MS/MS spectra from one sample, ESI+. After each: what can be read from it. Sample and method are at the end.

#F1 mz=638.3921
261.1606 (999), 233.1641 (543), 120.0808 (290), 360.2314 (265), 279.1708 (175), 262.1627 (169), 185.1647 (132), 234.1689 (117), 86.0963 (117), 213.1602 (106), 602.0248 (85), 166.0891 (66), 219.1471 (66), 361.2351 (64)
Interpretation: Likely formula C35H51N5O6 ([M+H]+, ion C35H52N5O6+). Estimated probability 0.99. Elutes at 278 s.
Peak assignments: 86.0963 C5H12N+ | 185.1647 C10H21N2O+ | 213.1602 C11H21N2O2+ | 233.1641 C14H21N2O+ | 261.1606 C15H21N2O2+ | 279.1708 C15H23N2O3+ | 360.2314 C25H30NO+
Chance of each structure for C35H51N5O6 [M+H]+: 0.04 CC(C)CC(NC(=O)C(N)Cc1ccccc1)C(=O)NC(C(=O)NC(CC(C)C)C(=O)NC(Cc1ccccc1)C(=O)O)C(C)C (in silico) | 0.04 CCC(C)C(NC(=O)C(N)Cc1ccccc1)C(=O)NC(C(=O)NC(CC(C)C)C(=O)NC(Cc1ccccc1)C(=O)O)C(C)C (in silico) | 0.03 CCC(C)C(NC(=O)C(N)Cc1ccccc1)C(=O)NC(C(=O)NC(C(=O)NC(Cc1ccccc1)C(=O)O)C(C)CC)C(C)C (in silico) | 0.89 not listed

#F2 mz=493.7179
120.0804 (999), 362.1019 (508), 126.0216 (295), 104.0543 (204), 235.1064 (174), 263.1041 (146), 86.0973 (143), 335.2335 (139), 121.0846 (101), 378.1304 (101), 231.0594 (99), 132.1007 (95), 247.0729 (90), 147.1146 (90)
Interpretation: No confident formula. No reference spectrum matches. Elutes at 251 s.

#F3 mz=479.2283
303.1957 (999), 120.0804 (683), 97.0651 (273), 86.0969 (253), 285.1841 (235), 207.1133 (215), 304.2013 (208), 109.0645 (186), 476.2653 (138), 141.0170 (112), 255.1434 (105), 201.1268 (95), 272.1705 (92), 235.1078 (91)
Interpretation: Neutral losses: C6H8O6 to 303.1957. Low-mass fragments fit 109.0645 C7H9O+, 97.0651 C6H9O+, 86.0969 C5H12N+. Often a marker: 86.0969 (leucine or isoleucine immonium); isomers are possible. No confident formula. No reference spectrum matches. Elutes at 231 s.

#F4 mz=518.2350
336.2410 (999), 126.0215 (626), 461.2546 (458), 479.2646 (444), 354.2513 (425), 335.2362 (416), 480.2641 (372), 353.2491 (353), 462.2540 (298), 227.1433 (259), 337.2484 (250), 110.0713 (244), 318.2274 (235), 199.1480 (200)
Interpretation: Low-mass fragments fit 110.0713 C5H8N3+. Often a marker: 110.0713 (histidine immonium); isomers are possible. No confident formula. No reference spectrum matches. Elutes at 246 s.

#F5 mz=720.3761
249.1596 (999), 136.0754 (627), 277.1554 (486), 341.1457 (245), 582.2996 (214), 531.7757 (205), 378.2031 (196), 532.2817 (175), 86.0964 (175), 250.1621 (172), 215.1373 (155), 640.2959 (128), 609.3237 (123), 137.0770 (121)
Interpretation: Low-mass fragments fit 136.0754 C8H10NO+, 86.0964 C5H12N+. Often a marker: 136.0754 (tyrosine immonium), 86.0964 (leucine or isoleucine immonium); isomers are possible. No confident formula. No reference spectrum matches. Elutes at 227 s.

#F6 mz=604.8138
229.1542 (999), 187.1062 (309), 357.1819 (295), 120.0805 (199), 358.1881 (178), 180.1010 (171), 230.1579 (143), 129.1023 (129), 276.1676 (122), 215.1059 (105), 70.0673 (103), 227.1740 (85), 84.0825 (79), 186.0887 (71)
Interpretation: No confident formula. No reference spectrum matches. Elutes at 269 s.

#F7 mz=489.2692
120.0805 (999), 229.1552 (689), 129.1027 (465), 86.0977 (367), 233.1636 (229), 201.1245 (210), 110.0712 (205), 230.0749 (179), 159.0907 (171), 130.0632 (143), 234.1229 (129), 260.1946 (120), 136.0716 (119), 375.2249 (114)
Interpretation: Low-mass fragments fit 110.0712 C5H8N3+. Often a marker: 110.0712 (histidine immonium); isomers are possible. No confident formula. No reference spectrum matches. Elutes at 232 s.

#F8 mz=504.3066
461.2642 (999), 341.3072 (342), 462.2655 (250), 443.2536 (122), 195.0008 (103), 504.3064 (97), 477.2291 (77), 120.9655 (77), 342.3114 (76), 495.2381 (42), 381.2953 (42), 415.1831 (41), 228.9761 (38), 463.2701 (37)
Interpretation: A weak lead: LPE 18:0, C23H48NO7P, [M+Na]+. This scan alone may not settle the call. Estimated probability 0.60. Elutes at 424 s.
Peak assignments: 443.2536 C21H41NaO6P+ (C2H7NO lost) | 461.2642 C21H43NaO7P+ (C2H5N lost) | 504.3064 C23H48NNaO7P+ (precursor)

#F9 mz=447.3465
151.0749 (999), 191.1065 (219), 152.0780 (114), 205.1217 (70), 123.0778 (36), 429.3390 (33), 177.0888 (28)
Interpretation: Tentatively 13'-Carboxy-gamma-tocopherol, Cc1c(O)cc2c(c1C)OC(C)(CCCC(C)CCCC(C)CCCC(C)C(=O)O)CC2 or a related isomer (C28H46O4, [M+H]+). Estimated probability 0.52. Elutes at 425 s.
Peak assignments: 151.0749 C9H11O2+ | 191.1065 C12H15O2+ | 205.1217 C13H17O2+
Chance of each structure for C28H46O4 [M+H]+: 0.44 13'-Carboxy-gamma-tocopherol, Cc1c(O)cc2c(c1C)OC(C)(CCCC(C)CCCC(C)CCCC(C)C(=O)O)CC2 | 0.11 CC1=C(C)C(=O)C(CCC(C)CCCC(C)CCCC(C)CCCC(C)C(=O)O)=CC1=O | 0.03 COc1cc(C)c2c(c1)CCC(C)(CCCC(C)CCCC(C)CCCC(C)C(=O)O)O2 | 0.42 not listed

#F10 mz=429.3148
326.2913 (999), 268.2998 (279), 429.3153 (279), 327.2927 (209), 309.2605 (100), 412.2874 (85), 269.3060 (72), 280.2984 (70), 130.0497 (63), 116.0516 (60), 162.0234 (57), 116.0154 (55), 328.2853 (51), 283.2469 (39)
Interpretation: Likely formula C23H44N2O3S ([M+H]+, ion C23H45N2O3S+). Class: Carboxylic acids and derivatives. Estimated probability 0.76. Elutes at 520 s.
Peak assignments: 116.0154 C4H6NOS+ | 130.0497 C5H8NO3+ | 268.2998 C18H38N+ | 309.2605 C20H37S+ | 328.2853 C19H38NO3+ | 412.2874 C23H42NO3S+ (NH3 lost) | 429.3153 C23H45N2O3S+ (precursor)
Chance of each structure for C23H44N2O3S [M+H]+: 0.10 CCCCCCCCCCCCCCCCCC1NC(C(=O)NCC(=O)O)CS1 (in silico) | 0.07 CCCCCCCCC=CCCCCCCCCNC(CS)C(=O)NCC(=O)O (in silico) | 0.83 not listed

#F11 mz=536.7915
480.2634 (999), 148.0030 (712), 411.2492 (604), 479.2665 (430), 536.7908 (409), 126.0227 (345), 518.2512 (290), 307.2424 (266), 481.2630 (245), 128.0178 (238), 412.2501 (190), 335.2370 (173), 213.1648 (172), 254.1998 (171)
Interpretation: No confident formula. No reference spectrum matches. Elutes at 246 s.

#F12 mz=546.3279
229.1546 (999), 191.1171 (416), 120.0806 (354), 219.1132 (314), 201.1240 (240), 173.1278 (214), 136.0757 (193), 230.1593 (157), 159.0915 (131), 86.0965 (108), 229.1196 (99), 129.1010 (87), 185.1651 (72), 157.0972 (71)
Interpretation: Likely formula C28H43N5O6 ([M+H]+, ion C28H44N5O6+). Class: Polypeptides. Estimated probability 0.84. Elutes at 224 s.
Peak assignments: 86.0965 C5H12N+ | 136.0757 C8H10NO+ | 157.0972 C7H13N2O2+ | 159.0915 C10H11N2+ | 173.1278 C8H17N2O2+ | 185.1651 C10H21N2O+ | 191.1171 C11H15N2O+ | 201.1240 C9H17N2O3+ | 219.1132 C12H15N2O2+ | 229.1546 C11H21N2O3+

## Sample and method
Species: Mus musculus
MS platform: impact
Preparation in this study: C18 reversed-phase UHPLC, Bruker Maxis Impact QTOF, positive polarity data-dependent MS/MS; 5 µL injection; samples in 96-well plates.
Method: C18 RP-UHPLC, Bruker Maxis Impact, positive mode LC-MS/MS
Keywords: GNPS, Metabolomics, mus musculus
